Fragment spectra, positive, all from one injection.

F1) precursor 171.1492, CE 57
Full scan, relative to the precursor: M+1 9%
strong (>30%): 55.055 [C4H7+] 72.045 [C3H6NO+ (C6H13N lost)] 89.071 [C3H9N2O+ (C6H10 lost)] 171.149 [C9H19N2O+ precursor]
medium (5-30%): 83.086 [C6H11+ (C3H8N2O lost)]
Call: Ion C9H19N2O+, likely [M+H]+ of C9H18N2O; structure open. (p = 0.90). RT 3.4 min.
Possible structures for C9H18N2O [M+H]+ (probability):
3-Cyclohexyl-1,1-dimethylurea, CN(C)C(=O)NC1CCCCC1, p=0.28
none of these, p=0.72

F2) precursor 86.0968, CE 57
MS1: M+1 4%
strong (>30%): 86.097 [C5H12N+ precursor]
medium (5-30%): 56.050 [C3H6N+ (C2H6 lost)] 57.058 69.034 69.070 [C5H9+ (NH3 lost)]
weak (<5%): 57.061 58.066 [C3H8N+ (C2H4 lost)] 74.963
Call: Ion C5H12N+, likely [M+H]+ of C5H11N; structure open. (p = 0.79). RT 3.4 min.
Possible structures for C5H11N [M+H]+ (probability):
pentan-2-imine, CCCC(C)=N, p=0.15
Piperidine, C1CCNCC1, p=0.10
none of these, p=0.75

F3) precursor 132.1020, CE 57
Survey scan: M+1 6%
strong (>30%): 86.097 [C5H12N+ (CH2O2 lost)]
medium (5-30%): 69.070 [C5H9+ (CH5NO2 lost)]
Call: Ion C6H14NO2+, likely [M+H]+ of C6H13NO2; structure open. Likely class: Carboxylic acids and derivatives. (p = 0.86). RT 3.5 min.
Possible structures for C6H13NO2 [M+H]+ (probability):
Leucine, CC(C)CC(N)C(=O)O, p=0.15
Isoleucine, CCC(C)C(N)C(=O)O, p=0.11
Norleucine, CCCCC(N)C(=O)O, p=0.04
none of these, p=0.70

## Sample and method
MS platform: Thermo Q Exactive HF hybrid Orbitrap
Preparation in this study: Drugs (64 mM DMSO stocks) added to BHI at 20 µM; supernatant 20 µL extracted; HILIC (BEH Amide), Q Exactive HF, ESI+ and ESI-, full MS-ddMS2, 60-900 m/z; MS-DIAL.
Material: bacterial growth medium
Medium: Brain Heart Infusion
Dose: 20 µM
Treatment: Carbinoxaminemaleate
Run type: medium control
Dataset: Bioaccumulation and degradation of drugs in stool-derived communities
